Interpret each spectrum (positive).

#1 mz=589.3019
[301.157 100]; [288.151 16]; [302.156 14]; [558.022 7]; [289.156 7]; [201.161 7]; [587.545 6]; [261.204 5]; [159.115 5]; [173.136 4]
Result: Likely formula C33H40N4O6 ([M+H]+, ion C33H41N4O6+). Estimated probability 0.73. Elutes at 826 s.
Fragment ions: 301.157: C22H21O+
Ranked candidates for C33H40N4O6 [M+H]+: CCC1=C(C)C(=Cc2[nH]c(Cc3[nH]c(C=C4NC(=O)C(CC)=C4C)c(C)c3CCC(=O)O)c(CCC(=O)O)c2C)NC1=O, p=0.25; CCC1=C(C)C(=Cc2[nH]c(Cc3[nH]c(C=C4NC(=O)C(C)=C4CC)c(C)c3CCC(=O)O)c(CCC(=O)O)c2C)NC1=O, p=0.20; CCC1=C(C)C(=O)N=C1Cc1[nH]c(Cc2[nH]c(CC3=NC(=O)C(C)=C3CC)c(C)c2CCC(=O)O)c(CCC(=O)O)c1C, p=0.06; CCC1=C(C)C(=O)NC1=Cc1[nH]c(Cc2[nH]c(CC3=NC(=O)C(C)=C3CC)c(CCC(=O)O)c2C)c(C)c1CCC(=O)O, p=0.04; not listed, p=0.45

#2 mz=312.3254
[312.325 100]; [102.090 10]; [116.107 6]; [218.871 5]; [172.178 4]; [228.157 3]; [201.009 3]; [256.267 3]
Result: Tentative composition C20H42NO+. Elutes at 829 s.

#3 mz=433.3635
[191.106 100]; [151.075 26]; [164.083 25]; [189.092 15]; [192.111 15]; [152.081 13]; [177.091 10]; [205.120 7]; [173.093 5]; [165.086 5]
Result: Tentative composition C28H49O3+. Estimated probability 0.62. Elutes at 824 s.
Fragment ions: 191.106: C12H15O2+; 189.092: C12H13O2+; 177.091: C11H13O2+; 164.083: C10H12O2+•; 151.075: C9H11O2+
Ranked candidates for C28H48O3 [M+H]+: 13'-Hydroxy-gamma-tocopherol, Cc1c(O)cc2c(c1C)OC(C)(CCCC(C)CCCC(C)CCCC(C)CO)CC2, p=0.10; Cc1c(O)cc2c(c1C)OC(C)(CCCC(C)CCCC(C)CCCC(C)C)C(O)C2 (in silico), p=0.03; Cc1cc(O)c(C)c2c1OC(C)(CCCC(C)CCCC(C)CCCC(C)CO)CC2 (in silico), p=0.03; not listed, p=0.84

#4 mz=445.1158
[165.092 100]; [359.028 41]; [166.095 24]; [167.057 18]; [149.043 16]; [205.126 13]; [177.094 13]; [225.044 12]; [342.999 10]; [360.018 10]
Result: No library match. No formula scored well. Low-mass fragments fit 165.092 C10H13O2+. Elutes at 816 s.

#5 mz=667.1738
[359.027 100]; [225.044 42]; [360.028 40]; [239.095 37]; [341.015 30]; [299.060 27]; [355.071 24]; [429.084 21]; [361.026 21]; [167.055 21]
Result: Reads as siloxane background ion. Estimated probability 0.95. Elutes at 884 s.

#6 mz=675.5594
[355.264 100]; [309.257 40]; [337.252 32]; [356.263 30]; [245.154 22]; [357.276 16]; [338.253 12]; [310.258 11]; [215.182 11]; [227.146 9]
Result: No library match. No formula scored well. Elutes at 891 s.

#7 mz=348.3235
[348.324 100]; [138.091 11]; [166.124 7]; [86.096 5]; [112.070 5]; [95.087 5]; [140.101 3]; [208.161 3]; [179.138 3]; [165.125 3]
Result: Tentative composition C23H42NO+. This scan alone may not settle the call. Elutes at 813 s.

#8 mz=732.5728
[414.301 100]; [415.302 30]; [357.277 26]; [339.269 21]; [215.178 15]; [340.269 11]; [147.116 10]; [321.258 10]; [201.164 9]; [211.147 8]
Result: Likely formula C44H77NO7 ([M+H]+, ion C44H78NO7+). Estimated probability 0.83. Elutes at 844 s.
Fragment ions: 414.301: C26H40NO3+; 357.277: C24H37O2+; 339.269: C24H35O+; 321.258: C24H33+; 211.147: C16H19+; 201.164: C15H21+; 147.116: C11H15+
Ranked candidates for C44H77NO7 [M+H]+: CCCCCCC(O)CCCCCCCCCCC(=O)OC1CCC2(C)C(CCC3C2CC(O)C2(C)C(C(C)CCC(=O)NCC(=O)O)CCC32)C1 (in silico), p=0.16; not listed, p=0.84

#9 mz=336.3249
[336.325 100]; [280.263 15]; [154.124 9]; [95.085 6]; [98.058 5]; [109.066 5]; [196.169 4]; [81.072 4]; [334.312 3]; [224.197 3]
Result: Likely the lipid FA 18:2 amide of isobutylamine (C22H41NO, [M+H]+). Elutes at 795 s.

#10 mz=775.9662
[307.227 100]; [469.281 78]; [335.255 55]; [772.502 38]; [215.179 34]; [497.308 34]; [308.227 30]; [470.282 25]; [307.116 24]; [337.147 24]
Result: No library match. No formula scored well. Elutes at 808 s.

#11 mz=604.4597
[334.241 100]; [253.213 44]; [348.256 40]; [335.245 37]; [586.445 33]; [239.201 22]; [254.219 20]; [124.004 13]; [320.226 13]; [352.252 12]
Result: Likely formula C33H65NO6S ([M+H]+, ion C33H66NO6S+). Class: Fatty Acyls. This scan alone may not settle the call. Estimated probability 0.79. Elutes at 883 s.
Fragment ions: 352.252: C17H38NO4S+; 348.256: C18H38NO3S+; 334.241: C17H36NO3S+; 320.226: C16H34NO3S+; 239.201: C15H27O2+

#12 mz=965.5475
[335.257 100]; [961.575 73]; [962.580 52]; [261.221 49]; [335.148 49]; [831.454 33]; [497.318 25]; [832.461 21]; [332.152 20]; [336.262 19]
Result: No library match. No formula scored well. Elutes at 773 s.

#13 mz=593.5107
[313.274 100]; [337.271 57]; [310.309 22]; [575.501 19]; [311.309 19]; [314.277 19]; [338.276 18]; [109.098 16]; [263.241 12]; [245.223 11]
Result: Composition C37H69O5+; not identified further. This scan alone may not settle the call. Elutes at 886 s.

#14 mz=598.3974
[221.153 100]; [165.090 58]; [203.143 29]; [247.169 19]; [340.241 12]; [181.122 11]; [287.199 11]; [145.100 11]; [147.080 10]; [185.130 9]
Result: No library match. No formula scored well. Low-mass fragments fit 145.100 C11H13+. Elutes at 797 s.

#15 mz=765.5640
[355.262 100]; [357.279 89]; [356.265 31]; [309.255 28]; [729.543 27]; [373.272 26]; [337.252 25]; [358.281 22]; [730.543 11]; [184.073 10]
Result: Tentative composition C48H77O7+. Estimated probability 0.51. Elutes at 785 s.
Fragment ions: 729.543: C48H73O5+ (loss of 2 H2O); 373.272: C24H37O3+; 357.279: C24H37O2+; 355.262: C24H35O2+; 337.252: C24H33O+; 184.073: C9H12O4+•
Ranked candidates for C48H76O7 [M+H]+: CC(CCC(=O)OC1CCC2(C)C(CCC3C2CC(O)C2(C)C(C(C)CCC(=O)O)CCC32)C1)C1CCC2C3CCC4CC(O)CCC4(C)C3CC(=O)C12C, p=0.20; not listed, p=0.80

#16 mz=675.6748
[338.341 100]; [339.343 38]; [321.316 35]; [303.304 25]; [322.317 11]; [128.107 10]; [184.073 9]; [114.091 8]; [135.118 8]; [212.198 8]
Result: Composition C44H87N2O2+; not identified further. This scan alone may not settle the call. Estimated probability 0.95. Elutes at 837 s.
Fragment ions: 338.341: C22H44NO+; 321.316: C22H41O+; 303.304: C22H39+; 128.107: C7H14NO+; 114.091: C6H12NO+

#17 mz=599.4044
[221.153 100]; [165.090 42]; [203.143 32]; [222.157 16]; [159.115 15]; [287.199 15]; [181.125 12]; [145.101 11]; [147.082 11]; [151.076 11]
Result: Tentative composition C40H55O4+. Class: Prenol lipids. Estimated probability 0.76. Elutes at 798 s.
Fragment ions: 287.199: C19H27O2+; 221.153: C14H21O2+; 203.143: C14H19O+; 165.090: C10H13O2+; 151.076: C9H11O2+; 145.101: C11H13+

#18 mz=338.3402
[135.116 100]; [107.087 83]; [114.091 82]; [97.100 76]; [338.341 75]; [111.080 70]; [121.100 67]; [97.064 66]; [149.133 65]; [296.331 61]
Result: Likely formula C22H43NO ([M+H]+, ion C22H44NO+). Class: Fatty Acyls. Estimated probability 0.96. Elutes at 835 s.
Fragment ions: 338.341: precursor; 296.331: C20H42N+ (loss of C2H2O); 135.116: C10H15+; 114.091: C6H12NO+; 111.080: C7H11O+; 97.100: C7H13+; 97.064: C6H9O+

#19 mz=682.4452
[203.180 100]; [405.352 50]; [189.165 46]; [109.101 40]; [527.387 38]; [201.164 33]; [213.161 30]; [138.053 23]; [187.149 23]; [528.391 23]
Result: [M+H]+ of C44H59NO5; a weak lead is 7-Epizucchini factor A, CC1(COC(=O)c2ccccc2)CCC2(C)CCC3(C)C4=C(CCC3(C)C2C1)C1(C)CCC(OC(=O)c2ccc(N)cc2)C(C)(C)C1CC4O or something close to it. Estimated probability 0.51. Elutes at 828 s.
Fragment ions: 527.387: C37H51O2+ (loss of C7H9NO3); 405.352: C30H45+; 203.180: C15H23+; 201.164: C15H21+; 189.165: C14H21+; 187.149: C14H19+; 109.101: C8H13+
Ranked candidates for C44H59NO5 [M+H]+: 7-Epizucchini factor A, CC1(COC(=O)c2ccccc2)CCC2(C)CCC3(C)C4=C(CCC3(C)C2C1)C1(C)CCC(OC(=O)c2ccc(N)cc2)C(C)(C)C1CC4O, p=0.24; not listed, p=0.76

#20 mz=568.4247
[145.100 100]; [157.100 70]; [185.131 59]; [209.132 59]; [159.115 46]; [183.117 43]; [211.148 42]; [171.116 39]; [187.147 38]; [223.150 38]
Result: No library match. No formula scored well. Low-mass fragments fit 171.116 C13H15+, 157.100 C12H13+. Elutes at 862 s.

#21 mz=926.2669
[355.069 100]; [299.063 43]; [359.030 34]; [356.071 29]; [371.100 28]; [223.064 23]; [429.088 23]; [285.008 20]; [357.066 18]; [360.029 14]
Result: Reads as siloxane background ion. Estimated probability 0.95. Elutes at 895 s.

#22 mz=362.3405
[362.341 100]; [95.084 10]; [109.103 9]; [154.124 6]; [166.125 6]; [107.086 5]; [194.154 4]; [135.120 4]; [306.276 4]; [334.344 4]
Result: Composition C24H44NO+; not identified further. This scan alone may not settle the call. Elutes at 807 s.

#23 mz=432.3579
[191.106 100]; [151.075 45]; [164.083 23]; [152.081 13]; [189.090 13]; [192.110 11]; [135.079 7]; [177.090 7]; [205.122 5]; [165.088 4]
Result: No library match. Ranked ion formulas (unconfirmed): C26H46N3O2+ 0.36. Elutes at 826 s.

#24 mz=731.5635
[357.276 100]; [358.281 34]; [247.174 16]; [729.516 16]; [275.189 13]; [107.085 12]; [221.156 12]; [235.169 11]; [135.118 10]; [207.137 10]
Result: Tentative composition C48H75O5+. This scan alone may not settle the call. Elutes at 781 s.

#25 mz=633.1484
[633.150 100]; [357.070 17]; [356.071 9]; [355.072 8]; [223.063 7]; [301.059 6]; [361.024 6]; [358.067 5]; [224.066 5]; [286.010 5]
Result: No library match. No formula scored well. Elutes at 813 s.

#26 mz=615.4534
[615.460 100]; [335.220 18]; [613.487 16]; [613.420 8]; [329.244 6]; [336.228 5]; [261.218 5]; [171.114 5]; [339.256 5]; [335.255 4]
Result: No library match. No formula scored well. Elutes at 778 s.

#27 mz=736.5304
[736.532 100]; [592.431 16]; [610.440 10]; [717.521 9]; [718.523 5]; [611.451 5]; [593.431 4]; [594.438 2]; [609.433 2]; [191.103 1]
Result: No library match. Ranked ion formulas (unconfirmed): C42H74NO9+ 0.67. The first would be C42H73NO9 as [M+H]+. If C42H74NO9+: main product ions: 718.523 C42H72NO8+, 611.451 C35H63O8+, 609.433 C35H61O8+. Precursor loses H2O to 718.523. Elutes at 803 s.

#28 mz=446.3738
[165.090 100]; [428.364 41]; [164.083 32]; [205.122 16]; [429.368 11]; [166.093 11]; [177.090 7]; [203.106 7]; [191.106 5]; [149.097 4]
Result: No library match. Ranked ion formulas (unconfirmed): C27H48N3O2+ 0.87. The first would be C27H47N3O2 as [M+H]+. If C27H48N3O2+: peaks explained: 428.364 C27H46N3O+, 205.122 C13H17O2+, 203.106 C13H15O2+, 191.106 C12H15O2+, 165.090 C10H13O2+, 149.097 C10H13O+. Precursor loses H2O to 428.364. Elutes at 793 s.

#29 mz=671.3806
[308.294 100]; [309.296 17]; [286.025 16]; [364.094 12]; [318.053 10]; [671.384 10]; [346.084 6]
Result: Tentative composition C38H56ClN2O6+. Estimated probability 0.57. Elutes at 843 s.
Fragment ions: 671.384: precursor; 364.094: C18H19ClNO5+; 308.294: C20H38NO+; 286.025: C15H9ClNO3+
Ranked candidates for C38H55ClN2O6 [M+H]+: CCCCCCCCC=CCCCCCCCC(=O)NCCOCc1nc(C)c(C(=O)OC)c(-c2ccccc2Cl)c1C(=O)OCC (in silico), p=0.21; not listed, p=0.79

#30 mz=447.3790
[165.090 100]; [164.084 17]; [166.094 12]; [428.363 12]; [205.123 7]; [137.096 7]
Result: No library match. Ranked ion formulas (unconfirmed): C24H51N2O5+ 0.32. Elutes at 795 s.

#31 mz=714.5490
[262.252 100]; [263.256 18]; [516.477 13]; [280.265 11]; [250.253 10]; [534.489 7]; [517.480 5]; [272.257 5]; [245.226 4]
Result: Likely formula C40H75NO9 ([M+H]+, ion C40H76NO9+). Class: Sphingolipids. Estimated probability 0.99. Elutes at 803 s.
Fragment ions: 534.489: C34H64NO3+ (loss of C6H12O6); 516.477: C34H62NO2+ (loss of C6H14O7); 280.265: C18H34NO+; 272.257: C16H34NO2+; 262.252: C18H32N+; 250.253: C17H32N+; 245.226: C18H29+

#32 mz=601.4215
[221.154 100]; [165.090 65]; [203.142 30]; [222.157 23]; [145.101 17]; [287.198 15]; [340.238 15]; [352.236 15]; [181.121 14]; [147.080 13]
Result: Tentative composition C40H57O4+. Estimated probability 0.79. Elutes at 774 s.
Fragment ions: 340.238: C23H32O2+•; 221.154: C14H21O2+; 203.142: C14H19O+; 165.090: C10H13O2+; 147.080: C10H11O+; 145.101: C11H13+

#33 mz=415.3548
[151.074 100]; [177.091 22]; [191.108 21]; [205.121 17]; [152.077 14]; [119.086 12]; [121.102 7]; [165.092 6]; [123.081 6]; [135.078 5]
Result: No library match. Ranked ion formulas (unconfirmed): C28H47O2+ 0.56. If C28H47O2+: main product ions: 177.091 C11H13O2+, 151.074 C9H11O2+, 123.081 C8H11O+, 119.086 C9H11+. Elutes at 880 s.

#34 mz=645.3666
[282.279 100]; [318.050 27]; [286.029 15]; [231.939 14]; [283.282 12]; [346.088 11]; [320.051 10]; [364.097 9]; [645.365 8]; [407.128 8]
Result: Likely formula C36H53ClN2O6 ([M+H]+, ion C36H54ClN2O6+). Estimated probability 0.81. Elutes at 829 s.
Fragment ions: 645.365: precursor; 346.088: C21H15ClN2O+•; 282.279: C18H36NO+
Ranked candidates for C36H53ClN2O6 [M+H]+: CCCCCCCCCCCCCCCC(=O)NCCOCc1nc(C)c(C(=O)OC)c(-c2ccccc2Cl)c1C(=O)OCC (in silico), p=0.23; not listed, p=0.77

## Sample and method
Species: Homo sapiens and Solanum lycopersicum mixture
Instrument: maXis
Sample: material: mixture of human serum (NIST SRM 1950), human fecal extracts and tomato seedling extract; serum percent: 0; extract: 70/30 methanol/water, SPE Oasis HLB
Project: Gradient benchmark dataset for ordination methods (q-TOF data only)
